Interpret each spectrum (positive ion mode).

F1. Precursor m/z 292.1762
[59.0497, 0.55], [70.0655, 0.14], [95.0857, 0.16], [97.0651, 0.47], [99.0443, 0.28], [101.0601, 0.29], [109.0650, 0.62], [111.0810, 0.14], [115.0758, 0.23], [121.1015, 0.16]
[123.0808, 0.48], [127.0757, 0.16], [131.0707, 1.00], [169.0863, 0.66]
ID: Likely formula C13H22O6 ([M+NH4]+, ion C13H26NO6+). tR 161 s.
Peak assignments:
  59.0497 C3H7O+
  95.0857 C7H11+
  97.0651 C6H9O+
  99.0443 C5H7O2+
  101.0601 C5H9O2+
  109.0650 C7H9O+
  111.0810 C7H11O+
  115.0758 C6H11O2+
  121.1015 C9H13+
  127.0757 C7H11O2+
  131.0707 C6H11O3+

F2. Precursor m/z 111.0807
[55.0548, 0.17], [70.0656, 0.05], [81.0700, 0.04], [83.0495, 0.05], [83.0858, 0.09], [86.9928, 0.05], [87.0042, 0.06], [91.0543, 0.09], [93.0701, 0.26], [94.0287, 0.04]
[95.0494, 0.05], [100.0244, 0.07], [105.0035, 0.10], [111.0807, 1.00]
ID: Losses from the precursor: H2O to 93.0701, CO to 83.0858, C2H4 to 83.0495, CH2O to 81.0700. Fragments with one fitting formula: 95.0494 C6H7O+, 93.0701 C7H9+, 83.0858 C6H11+, 83.0495 C5H7O+, 81.0700 C6H9+, 70.0656 C4H8N+, 55.0548 C4H7+. Formula: undetermined. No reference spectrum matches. tR 173 s.

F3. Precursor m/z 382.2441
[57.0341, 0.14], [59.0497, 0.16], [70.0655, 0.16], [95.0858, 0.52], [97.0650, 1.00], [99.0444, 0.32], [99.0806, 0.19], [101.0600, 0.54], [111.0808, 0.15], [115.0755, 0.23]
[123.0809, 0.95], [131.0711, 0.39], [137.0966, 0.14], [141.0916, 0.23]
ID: Likely formula C17H32O8 ([M+NH4]+, ion C17H36NO8+). tR 193 s.
Peak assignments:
  57.0341 C3H5O+
  59.0497 C3H7O+
  95.0858 C7H11+
  97.0650 C6H9O+
  99.0444 C5H7O2+
  99.0806 C6H11O+
  101.0600 C5H9O2+
  111.0808 C7H11O+
  115.0755 C6H11O2+
  131.0711 C6H11O3+
  137.0966 C9H13O+
  141.0916 C8H13O2+

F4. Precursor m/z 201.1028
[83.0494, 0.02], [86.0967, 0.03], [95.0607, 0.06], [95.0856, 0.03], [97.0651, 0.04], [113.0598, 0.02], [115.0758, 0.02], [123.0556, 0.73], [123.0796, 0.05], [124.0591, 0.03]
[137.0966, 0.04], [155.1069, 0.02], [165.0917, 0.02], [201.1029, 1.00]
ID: Likely formula C12H12N2O ([M+H]+, ion C12H13N2O+). tR 183 s.
Peak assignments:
  95.0607 C5H7N2+
  97.0651 C6H9O+
  123.0556 C6H7N2O+ loss of C6H6
  201.1029 precursor

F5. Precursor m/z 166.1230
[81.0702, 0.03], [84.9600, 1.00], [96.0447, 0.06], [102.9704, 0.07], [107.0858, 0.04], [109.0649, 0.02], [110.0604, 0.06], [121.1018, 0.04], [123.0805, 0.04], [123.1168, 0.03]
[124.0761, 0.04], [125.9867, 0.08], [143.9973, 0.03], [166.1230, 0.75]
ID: Best ion formula, uncertain: C10H16NO+. Some main peaks are unassigned, so the spectrum may be mixed. tR 199 s.

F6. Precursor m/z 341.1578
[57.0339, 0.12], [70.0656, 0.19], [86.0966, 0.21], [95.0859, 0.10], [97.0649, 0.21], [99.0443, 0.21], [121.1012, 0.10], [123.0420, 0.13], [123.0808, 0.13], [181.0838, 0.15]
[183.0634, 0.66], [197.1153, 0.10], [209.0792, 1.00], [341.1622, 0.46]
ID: Fragments with one fitting formula: 121.1012 C9H13+, 99.0443 C5H7O2+, 97.0649 C6H9O+, 95.0859 C7H11+, 86.0966 C5H12N+, 70.0656 C4H8N+, 57.0339 C3H5O+. Formula: undetermined. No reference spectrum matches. tR 177 s.

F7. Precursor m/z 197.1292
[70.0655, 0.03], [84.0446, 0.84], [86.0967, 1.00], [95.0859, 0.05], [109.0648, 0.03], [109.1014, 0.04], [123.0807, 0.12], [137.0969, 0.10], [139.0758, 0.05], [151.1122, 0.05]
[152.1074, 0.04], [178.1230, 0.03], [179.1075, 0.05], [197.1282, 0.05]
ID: Best ion formula, uncertain: C10H17N2O2+. A better scan would help confirm this. tR 168 s.
Peak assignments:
  84.0446 C4H6NO+
  86.0967 C5H12N+
  95.0859 C7H11+
  137.0969 C9H13O+ loss of CH4N2O
  139.0758 C8H11O2+ loss of C2H6N2
  197.1282 precursor

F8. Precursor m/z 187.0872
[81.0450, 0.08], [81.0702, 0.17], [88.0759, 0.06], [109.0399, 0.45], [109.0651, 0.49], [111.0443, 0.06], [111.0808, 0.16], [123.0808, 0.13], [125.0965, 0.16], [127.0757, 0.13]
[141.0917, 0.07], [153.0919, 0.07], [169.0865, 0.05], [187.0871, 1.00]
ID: Likely formula C11H10N2O ([M+H]+, ion C11H11N2O+). tR 169 s.

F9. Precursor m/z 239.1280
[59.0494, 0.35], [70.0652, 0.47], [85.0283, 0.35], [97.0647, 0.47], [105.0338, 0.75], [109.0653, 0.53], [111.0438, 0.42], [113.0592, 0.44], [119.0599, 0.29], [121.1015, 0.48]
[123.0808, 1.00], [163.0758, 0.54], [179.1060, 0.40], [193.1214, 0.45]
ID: Losses from the precursor: C2H4O2 to 179.1060. Fragments with one fitting formula: 121.1015 C9H13+, 109.0653 C7H9O+, 97.0647 C6H9O+, 85.0283 C4H5O2+, 70.0652 C4H8N+, 59.0494 C3H7O+. Formula: undetermined. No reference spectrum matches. tR 195 s.

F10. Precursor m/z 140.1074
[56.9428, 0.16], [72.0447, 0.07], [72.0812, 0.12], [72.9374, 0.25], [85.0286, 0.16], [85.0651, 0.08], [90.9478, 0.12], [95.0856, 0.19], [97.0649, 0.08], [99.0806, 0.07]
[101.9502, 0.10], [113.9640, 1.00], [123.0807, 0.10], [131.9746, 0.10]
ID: Best ion formula, uncertain: C8H14NO+. Some main peaks are unassigned, so the spectrum may be mixed. tR 166 s.

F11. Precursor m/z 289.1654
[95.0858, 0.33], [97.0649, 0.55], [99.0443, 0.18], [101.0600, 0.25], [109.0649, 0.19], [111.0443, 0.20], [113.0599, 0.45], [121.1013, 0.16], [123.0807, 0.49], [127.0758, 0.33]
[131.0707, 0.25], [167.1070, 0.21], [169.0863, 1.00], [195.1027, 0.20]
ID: Fragments with one fitting formula: 131.0707 C6H11O3+, 127.0758 C7H11O2+, 121.1013 C9H13+, 113.0599 C6H9O2+, 111.0443 C6H7O2+, 109.0649 C7H9O+, 101.0600 C5H9O2+, 99.0443 C5H7O2+, 97.0649 C6H9O+, 95.0858 C7H11+. Formula: undetermined. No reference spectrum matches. tR 173 s.

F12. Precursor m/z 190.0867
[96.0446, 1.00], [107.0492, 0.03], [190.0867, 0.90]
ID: Likely formula C11H11NO2 ([M+H]+, ion C11H12NO2+). tR 195 s.
Peak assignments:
  96.0446 C5H6NO+ loss of C6H6O
  190.0867 precursor

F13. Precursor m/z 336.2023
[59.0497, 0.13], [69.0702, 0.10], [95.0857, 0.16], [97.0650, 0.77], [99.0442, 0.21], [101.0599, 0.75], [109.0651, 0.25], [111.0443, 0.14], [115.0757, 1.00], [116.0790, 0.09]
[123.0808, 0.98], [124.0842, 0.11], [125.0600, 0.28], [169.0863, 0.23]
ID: Likely formula C15H26O7 ([M+NH4]+, ion C15H30NO7+). tR 177 s.
Peak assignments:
  59.0497 C3H7O+
  69.0702 C5H9+
  95.0857 C7H11+
  97.0650 C6H9O+
  99.0442 C5H7O2+
  101.0599 C5H9O2+
  109.0651 C7H9O+
  111.0443 C6H7O2+
  115.0757 C6H11O2+
  125.0600 C7H9O2+
  169.0863 C9H13O3+

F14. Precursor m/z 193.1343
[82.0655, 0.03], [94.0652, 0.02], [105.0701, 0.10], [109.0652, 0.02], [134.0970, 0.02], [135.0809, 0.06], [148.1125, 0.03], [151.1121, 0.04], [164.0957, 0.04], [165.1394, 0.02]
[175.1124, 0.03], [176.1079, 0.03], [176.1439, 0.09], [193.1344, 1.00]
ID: Best ion formula, uncertain: C11H17N2O+. tR 184 s.
Peak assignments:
  82.0655 C5H8N+
  94.0652 C6H8N+ loss of C5H9NO
  105.0701 C8H9+ loss of C3H8N2O
  109.0652 C7H9O+ loss of C4H8N2
  134.0970 C9H12N+ loss of C2H5NO
  135.0809 C9H11O+ loss of C2H6N2
  148.1125 C10H14N+ loss of CH3NO
  151.1121 C10H15O+ loss of CH2N2
  164.0957 C9H12N2O+•
  165.1394 C10H17N2+ loss of CO
  176.1079 C11H14NO+ loss of NH3
  193.1344 precursor

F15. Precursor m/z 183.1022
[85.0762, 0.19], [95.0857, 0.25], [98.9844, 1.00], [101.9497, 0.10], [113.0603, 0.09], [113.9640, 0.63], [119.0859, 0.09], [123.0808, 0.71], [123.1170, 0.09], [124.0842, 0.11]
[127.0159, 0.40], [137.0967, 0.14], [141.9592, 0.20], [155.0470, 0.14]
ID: Likely formula C10H14O3 ([M+H]+, ion C10H15O3+). Some main peaks are unassigned, so the spectrum may be mixed. tR 185 s.

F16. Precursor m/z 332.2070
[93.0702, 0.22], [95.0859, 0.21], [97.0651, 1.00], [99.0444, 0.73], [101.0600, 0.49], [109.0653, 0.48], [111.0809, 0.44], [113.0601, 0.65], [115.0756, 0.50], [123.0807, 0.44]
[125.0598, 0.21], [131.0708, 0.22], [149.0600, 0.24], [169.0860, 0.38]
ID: Likely formula C16H26O6 ([M+NH4]+, ion C16H30NO6+). tR 192 s.
Peak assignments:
  93.0702 C7H9+
  95.0859 C7H11+
  97.0651 C6H9O+
  99.0444 C5H7O2+
  101.0600 C5H9O2+
  109.0653 C7H9O+
  111.0809 C7H11O+
  113.0601 C6H9O2+
  115.0756 C6H11O2+
  125.0598 C7H9O2+
  131.0708 C6H11O3+
  149.0600 C9H9O2+
  169.0860 C9H13O3+

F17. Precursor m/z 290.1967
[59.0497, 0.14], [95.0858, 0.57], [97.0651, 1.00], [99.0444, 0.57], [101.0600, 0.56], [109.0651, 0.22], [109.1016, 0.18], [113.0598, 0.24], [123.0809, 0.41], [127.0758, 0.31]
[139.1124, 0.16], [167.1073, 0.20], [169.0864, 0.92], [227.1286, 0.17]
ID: Likely formula C14H24O5 ([M+NH4]+, ion C14H28NO5+). tR 189 s.
Peak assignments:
  59.0497 C3H7O+
  95.0858 C7H11+
  97.0651 C6H9O+
  99.0444 C5H7O2+
  101.0600 C5H9O2+
  109.0651 C7H9O+
  109.1016 C8H13+
  113.0598 C6H9O2+
  127.0758 C7H11O2+
  139.1124 C9H15O+
  227.1286 C12H19O4+ loss of C2H9NO

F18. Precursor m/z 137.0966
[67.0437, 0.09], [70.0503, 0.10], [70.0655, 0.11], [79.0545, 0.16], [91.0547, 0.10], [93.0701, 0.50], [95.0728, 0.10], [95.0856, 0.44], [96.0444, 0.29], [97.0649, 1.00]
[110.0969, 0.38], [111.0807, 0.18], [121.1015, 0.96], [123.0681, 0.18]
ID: Losses from the precursor: C2H2O to 95.0856. Fragments with one fitting formula: 121.1015 C9H13+, 111.0807 C7H11O+, 97.0649 C6H9O+, 95.0856 C7H11+, 93.0701 C7H9+, 91.0547 C7H7+, 79.0545 C6H7+, 70.0655 C4H8N+. Formula: undetermined. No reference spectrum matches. tR 186 s.

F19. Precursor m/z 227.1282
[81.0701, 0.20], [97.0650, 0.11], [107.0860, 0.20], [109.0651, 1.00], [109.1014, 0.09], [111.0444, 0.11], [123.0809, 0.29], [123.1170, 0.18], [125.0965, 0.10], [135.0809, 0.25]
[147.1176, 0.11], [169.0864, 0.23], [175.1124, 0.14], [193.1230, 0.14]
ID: Likely formula C12H18O4 ([M+H]+, ion C12H19O4+). tR 180 s.
Peak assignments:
  81.0701 C6H9+
  97.0650 C6H9O+
  107.0860 C8H11+
  109.0651 C7H9O+
  109.1014 C8H13+
  111.0444 C6H7O2+
  123.1170 C9H15+
  125.0965 C8H13O+
  135.0809 C9H11O+ loss of C3H8O3
  147.1176 C11H15+ loss of CH4O4
  169.0864 C9H13O3+ loss of C3H6O

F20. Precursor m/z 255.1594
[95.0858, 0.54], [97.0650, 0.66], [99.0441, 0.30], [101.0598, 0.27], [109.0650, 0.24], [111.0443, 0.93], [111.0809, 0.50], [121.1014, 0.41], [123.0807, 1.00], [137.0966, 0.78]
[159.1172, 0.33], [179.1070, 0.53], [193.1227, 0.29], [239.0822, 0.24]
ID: Fragments with one fitting formula: 137.0966 C9H13O+, 121.1014 C9H13+, 111.0809 C7H11O+, 111.0443 C6H7O2+, 109.0650 C7H9O+, 101.0598 C5H9O2+, 99.0441 C5H7O2+, 97.0650 C6H9O+, 95.0858 C7H11+. Formula: undetermined. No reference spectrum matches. tR 200 s.

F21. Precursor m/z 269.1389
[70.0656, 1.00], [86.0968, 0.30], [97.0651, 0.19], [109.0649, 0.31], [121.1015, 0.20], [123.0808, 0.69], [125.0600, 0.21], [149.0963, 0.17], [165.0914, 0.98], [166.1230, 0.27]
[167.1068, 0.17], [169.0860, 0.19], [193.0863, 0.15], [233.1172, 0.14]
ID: Losses from the precursor: 2 H2O to 233.1172. Fragments with one fitting formula: 166.1230 C10H16NO+, 149.0963 C10H13O+, 125.0600 C7H9O2+, 121.1015 C9H13+, 109.0649 C7H9O+, 97.0651 C6H9O+, 86.0968 C5H12N+, 70.0656 C4H8N+. Formula: undetermined. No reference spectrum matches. tR 173 s.

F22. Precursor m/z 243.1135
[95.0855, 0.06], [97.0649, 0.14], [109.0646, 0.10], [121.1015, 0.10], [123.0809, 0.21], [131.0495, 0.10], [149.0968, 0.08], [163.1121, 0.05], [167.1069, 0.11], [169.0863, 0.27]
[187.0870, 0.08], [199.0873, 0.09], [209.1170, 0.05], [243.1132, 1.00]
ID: Likely formula C14H14N2O2 ([M+H]+, ion C14H15N2O2+). A better scan would help confirm this. tR 186 s.
Structure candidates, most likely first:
  cyclo(tyrosyl-prolyl), O=C1NC(Cc2ccc(O)cc2)C(=O)N2CCCC12 as [M+H-H2O]+ (0.10)
  O=C1NC(=Cc2ccccc2)C(=O)N2CCCC12 as [M+H]+ (0.03)
  something else (0.87)
Peak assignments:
  95.0855 C7H11+
  97.0649 C6H9O+
  109.0646 C7H9O+
  131.0495 C9H7O+
  149.0968 C10H13O+ loss of C4H2N2O
  187.0870 C11H11N2O+ loss of C3H4O
  199.0873 C12H11N2O+ loss of C2H4O
  243.1132 precursor

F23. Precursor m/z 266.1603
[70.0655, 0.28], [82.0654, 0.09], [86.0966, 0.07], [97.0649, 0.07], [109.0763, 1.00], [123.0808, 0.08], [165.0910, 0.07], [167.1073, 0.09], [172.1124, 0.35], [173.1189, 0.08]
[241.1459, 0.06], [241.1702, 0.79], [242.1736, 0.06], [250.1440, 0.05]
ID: Ion formula C11H24NO6+; adduct and structure open. A better scan would help confirm this. Some main peaks are unassigned, so the spectrum may be mixed. tR 163 s.

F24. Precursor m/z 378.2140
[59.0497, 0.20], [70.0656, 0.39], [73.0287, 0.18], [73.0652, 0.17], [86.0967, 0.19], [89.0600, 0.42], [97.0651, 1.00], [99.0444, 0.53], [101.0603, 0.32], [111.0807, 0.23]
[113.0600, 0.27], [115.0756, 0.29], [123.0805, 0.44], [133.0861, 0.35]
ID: Ion formula C17H32NO8+; adduct and structure open. A better scan would help confirm this. tR 180 s.
Peak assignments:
  59.0497 C3H7O+
  73.0287 C3H5O2+
  73.0652 C4H9O+
  89.0600 C4H9O2+
  97.0651 C6H9O+
  99.0444 C5H7O2+
  101.0603 C5H9O2+
  111.0807 C7H11O+
  113.0600 C6H9O2+
  115.0756 C6H11O2+
  133.0861 C6H13O3+

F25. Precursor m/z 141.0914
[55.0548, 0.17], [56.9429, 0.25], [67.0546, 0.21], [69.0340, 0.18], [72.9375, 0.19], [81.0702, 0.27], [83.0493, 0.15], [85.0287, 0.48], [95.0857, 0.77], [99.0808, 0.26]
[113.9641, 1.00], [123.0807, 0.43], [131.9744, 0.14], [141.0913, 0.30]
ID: Likely formula C8H12O2 ([M+H]+, ion C8H13O2+). tR 182 s.
Structure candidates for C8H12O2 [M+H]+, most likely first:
  6-methylhept-5-ene-2,4-dione, CC(=O)CC(=O)C=C(C)C (0.19)
  Dimedone, CC1(C)CC(=O)CC(=O)C1 (0.10)
  2,2,6-trimethyl-3H-pyran-4-one, CC1=CC(=O)CC(C)(C)O1 (0.07)
  something else (0.64)
Peak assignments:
  55.0548 C4H7+ loss of C4H6O2
  67.0546 C5H7+ loss of C3H6O2
  69.0340 C4H5O+ loss of C4H8O
  81.0702 C6H9+ loss of C2H4O2
  83.0493 C5H7O+ loss of C3H6O
  85.0287 C4H5O2+ loss of C4H8
  95.0857 C7H11+ loss of CH2O2
  99.0808 C6H11O+ loss of C2H2O
  141.0913 precursor

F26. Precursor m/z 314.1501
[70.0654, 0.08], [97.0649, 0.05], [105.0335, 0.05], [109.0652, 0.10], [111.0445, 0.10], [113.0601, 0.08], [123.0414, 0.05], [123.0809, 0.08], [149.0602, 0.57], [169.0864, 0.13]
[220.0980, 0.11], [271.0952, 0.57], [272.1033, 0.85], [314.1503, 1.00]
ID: Losses from the precursor: C3H6 to 272.1033. Candidate ion formulas, none certain: C17H20N3O3+ 0.84. If right, neutral C17H19N3O3, [M+H]+. Assuming C17H20N3O3+: fragments: 272.1033 C14H14N3O3+, 220.0980 C12H14NO3+, 169.0864 C9H13O3+, 149.0602 C9H9O2+, 113.0601 C6H9O2+, 111.0445 C6H7O2+, 109.0652 C7H9O+, 105.0335 C7H5O+, 97.0649 C6H9O+, 70.0654 C4H8N+. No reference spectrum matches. tR 180 s.

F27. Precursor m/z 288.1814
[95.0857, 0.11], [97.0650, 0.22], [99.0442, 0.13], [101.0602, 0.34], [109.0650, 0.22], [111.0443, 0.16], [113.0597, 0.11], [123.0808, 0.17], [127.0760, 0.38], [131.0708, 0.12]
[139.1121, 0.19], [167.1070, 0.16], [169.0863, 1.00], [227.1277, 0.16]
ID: Likely formula C14H22O5 ([M+NH4]+, ion C14H26NO5+). tR 178 s.
Peak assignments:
  95.0857 C7H11+
  97.0650 C6H9O+
  99.0442 C5H7O2+
  101.0602 C5H9O2+
  109.0650 C7H9O+
  111.0443 C6H7O2+
  113.0597 C6H9O2+
  127.0760 C7H11O2+
  131.0708 C6H11O3+
  139.1121 C9H15O+
  167.1070 C10H15O2+
  169.0863 C9H13O3+
  227.1277 C12H19O4+ loss of C2H7NO

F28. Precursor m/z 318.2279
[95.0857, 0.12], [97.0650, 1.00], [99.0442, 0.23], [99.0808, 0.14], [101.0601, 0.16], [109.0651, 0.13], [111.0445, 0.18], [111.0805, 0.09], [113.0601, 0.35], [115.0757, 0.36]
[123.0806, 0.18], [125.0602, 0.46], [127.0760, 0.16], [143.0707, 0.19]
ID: Likely formula C16H28O5 ([M+NH4]+, ion C16H32NO5+). tR 194 s.
Peak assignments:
  95.0857 C7H11+
  97.0650 C6H9O+
  99.0442 C5H7O2+
  99.0808 C6H11O+
  101.0601 C5H9O2+
  109.0651 C7H9O+
  111.0445 C6H7O2+
  111.0805 C7H11O+
  113.0601 C6H9O2+
  115.0757 C6H11O2+
  125.0602 C7H9O2+
  127.0760 C7H11O2+
  143.0707 C7H11O3+

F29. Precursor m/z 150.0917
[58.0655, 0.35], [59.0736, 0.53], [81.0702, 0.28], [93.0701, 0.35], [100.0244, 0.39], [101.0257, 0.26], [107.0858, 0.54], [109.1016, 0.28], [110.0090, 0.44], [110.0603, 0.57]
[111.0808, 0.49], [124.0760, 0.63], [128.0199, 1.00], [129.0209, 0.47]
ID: Ion formula C9H12NO+; adduct and structure open. tR 175 s.
Peak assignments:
  58.0655 C3H8N+ loss of C6H4O
  81.0702 C6H9+ loss of C3H3NO
  93.0701 C7H9+ loss of C2H3NO
  107.0858 C8H11+ loss of HNCO
  110.0603 C6H8NO+ loss of C3H4
  111.0808 C7H11O+ loss of C2HN
  124.0760 C7H10NO+ loss of C2H2

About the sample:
Source: Homo sapiens
Instrument: Q Exactive
Method: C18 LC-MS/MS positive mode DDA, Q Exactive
Treatment: peroxymonosulfate bleaching
Material: tooth crown (enamel and dentin)
Study: phase 3 300 human teeth samples
Accession: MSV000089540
